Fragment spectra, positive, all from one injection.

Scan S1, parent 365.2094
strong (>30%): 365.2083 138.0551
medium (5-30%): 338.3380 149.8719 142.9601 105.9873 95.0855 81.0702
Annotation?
Best ion formula, uncertain: C19H34KO4+. This ion alone may not settle the call. Eluted at 6.7 min.

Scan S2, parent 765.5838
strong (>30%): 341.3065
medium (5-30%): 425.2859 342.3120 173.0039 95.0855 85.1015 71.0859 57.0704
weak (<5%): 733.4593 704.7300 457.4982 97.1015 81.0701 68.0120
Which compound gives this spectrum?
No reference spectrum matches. No formula scored well. Small ions: 95.0855 C7H11+, 85.1015 C6H13+, 71.0859 C5H11+, 57.0704 C4H9+. Eluted at 8.8 min.

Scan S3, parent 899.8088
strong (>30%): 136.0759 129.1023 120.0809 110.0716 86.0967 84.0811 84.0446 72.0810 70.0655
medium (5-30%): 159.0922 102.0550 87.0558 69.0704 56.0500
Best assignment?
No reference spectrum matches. No formula scored well. Small ions: 159.0922 C10H11N2+, 136.0759 C8H10NO+, 129.1023 C6H13N2O+, 120.0809 C8H10N+, 110.0716 C5H8N3+, 102.0550 C4H8NO2+, 87.0558 C3H7N2O+, 86.0967 C5H12N+, 84.0811 C5H10N+, 84.0446 C4H6NO+, 72.0810 C4H10N+, 70.0655 C4H8N+, 69.0704 C5H9+, 56.0500 C3H6N+. Eluted at 11.9 min.

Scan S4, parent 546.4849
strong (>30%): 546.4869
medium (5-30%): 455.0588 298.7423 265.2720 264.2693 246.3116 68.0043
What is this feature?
The ion is C33H65NNaO3+. This ion alone may not settle the call. Eluted at 10.0 min.

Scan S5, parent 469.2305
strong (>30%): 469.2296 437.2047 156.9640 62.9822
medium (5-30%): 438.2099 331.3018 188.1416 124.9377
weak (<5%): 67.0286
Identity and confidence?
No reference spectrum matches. No formula scored well. Neutral losses: CH4O to 437.2047. Small ions: 67.0286 C3H3N2+. Eluted at 8.2 min.

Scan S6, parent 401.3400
strong (>30%): 401.3417 [C27H45O2+ precursor]
medium (5-30%): 383.3281 316.1064 207.0218 175.1114 [C12H15O+] 95.0858 [C7H11+] 81.0703 [C6H9+]
weak (<5%): 91.0544 [C7H7+] 71.0864 [C5H11+] 69.0700 [C5H9+] 57.0705 [C4H9+]
Identity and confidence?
Ion C27H45O2+, likely [M+H]+ of C27H44O2; structure open. This scan alone may not settle the call. Estimated probability 0.76. Eluted at 8.7 min.
Possible structures for C27H44O2 [M+H]+ (probability): 30% 7-Oxocholesterol, CC(C)CCCC(C)C1CCC2C3C(=O)C=C4CC(O)CCC4(C)C3CCC12C | 6% 7-Dehydrocholesterol 5,6-oxide, CC(C)CCCC(C)C1CCC2C3=CC4OC45CC(O)CCC5(C)C3CCC21C | 5% C=C1CC(O)C(O)CC1=CC=C1CCCC2(C)C1CCC2C(C)CCCC(C)C | 5% alfacalcidol, C=C1C(=CC=C2CCCC3(C)C2CCC3C(C)CCCC(C)C)CC(O)CC1O | 3% CC(C)CCCC(C)C1CCC2C3CC(=O)C4C(=O)CCCC4(C)C3CCC12C | 51% not listed

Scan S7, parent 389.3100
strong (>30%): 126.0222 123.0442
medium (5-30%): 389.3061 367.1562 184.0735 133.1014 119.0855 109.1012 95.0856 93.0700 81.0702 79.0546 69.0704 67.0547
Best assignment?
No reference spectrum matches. No formula scored well. Small ions: 133.1014 C10H13+, 123.0442 C7H7O2+, 119.0855 C9H11+, 109.1012 C8H13+, 95.0856 C7H11+, 93.0700 C7H9+, 81.0702 C6H9+, 79.0546 C6H7+, 69.0704 C5H9+, 67.0547 C5H7+. Eluted at 6.4 min.

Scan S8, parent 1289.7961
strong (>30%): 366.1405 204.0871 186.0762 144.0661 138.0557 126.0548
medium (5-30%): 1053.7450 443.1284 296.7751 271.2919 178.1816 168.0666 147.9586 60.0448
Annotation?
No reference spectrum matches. No formula scored well. Small ions: 144.0661 C6H10NO3+, 138.0557 C7H8NO2+, 126.0548 C6H8NO2+, 60.0448 C2H6NO+. Eluted at 9.0 min.

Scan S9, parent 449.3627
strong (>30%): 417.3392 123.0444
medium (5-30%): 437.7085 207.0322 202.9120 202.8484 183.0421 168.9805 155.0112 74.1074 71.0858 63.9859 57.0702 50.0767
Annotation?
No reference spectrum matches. No formula scored well. Small ions: 123.0444 C7H7O2+, 71.0858 C5H11+, 57.0702 C4H9+. Eluted at 8.8 min.

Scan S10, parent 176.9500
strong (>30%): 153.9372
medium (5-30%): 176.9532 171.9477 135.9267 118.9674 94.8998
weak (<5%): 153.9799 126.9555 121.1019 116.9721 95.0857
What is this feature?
Likely inorganic or metal-containing ion. Estimated probability 0.80. Eluted at 8.3 min.

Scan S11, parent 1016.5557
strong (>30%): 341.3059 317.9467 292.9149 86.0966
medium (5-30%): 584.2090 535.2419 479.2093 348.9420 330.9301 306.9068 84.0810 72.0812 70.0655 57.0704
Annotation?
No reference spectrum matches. No formula scored well. Small ions: 86.0966 C5H12N+, 84.0810 C5H10N+, 72.0812 C4H10N+, 70.0655 C4H8N+, 57.0704 C4H9+. Eluted at 6.8 min.

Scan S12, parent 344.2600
strong (>30%): 344.2636 [C19H38NO2S+ precursor] 321.2279 240.2684 [C16H34N+] 95.0857 [C7H11+] 69.0702 [C5H9+]
medium (5-30%): 303.2161 298.2556 [C18H36NS+ (loss of CH2O2)] 194.9988 97.1011 [C7H13+] 87.0264 [C4H7S+] 83.0857 [C6H11+] 81.0698 [C6H9+] 76.0216 [C2H6NS+] 67.0546 [C5H7+]
Identity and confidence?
Ion C19H38NO2S+, likely [M+H]+ of C19H37NO2S; structure open. Class: Carboxylic acids and derivatives. Estimated probability 0.86. Eluted at 7.8 min.
Possible structures for C19H37NO2S [M+H]+ (probability): 21% CCCCCCCCCCCCCCCC1NC(C(=O)O)CS1 (in silico) | 79% not listed

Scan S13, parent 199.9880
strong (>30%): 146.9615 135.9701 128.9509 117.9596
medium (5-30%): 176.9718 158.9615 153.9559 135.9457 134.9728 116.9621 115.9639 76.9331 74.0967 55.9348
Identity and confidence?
Likely inorganic or metal-containing ion. Estimated probability 0.80. Eluted at 7.5 min.

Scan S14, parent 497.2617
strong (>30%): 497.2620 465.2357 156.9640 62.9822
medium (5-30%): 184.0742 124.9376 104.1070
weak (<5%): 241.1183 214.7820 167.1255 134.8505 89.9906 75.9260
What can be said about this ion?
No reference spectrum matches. No formula scored well. Neutral losses: CH4O to 465.2357. Small ions: 104.1070 C5H14NO+. Eluted at 9.1 min.

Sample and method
Source: Mus musculus
MS platform: Q Exactive
Sample: extract: methanol-water (1:1); material: duodenum; method: reverse phase C18, positive ESI, Q Exactive
Study: ABX 3D Mouse Plates 1-16
Keywords: 3DMouse
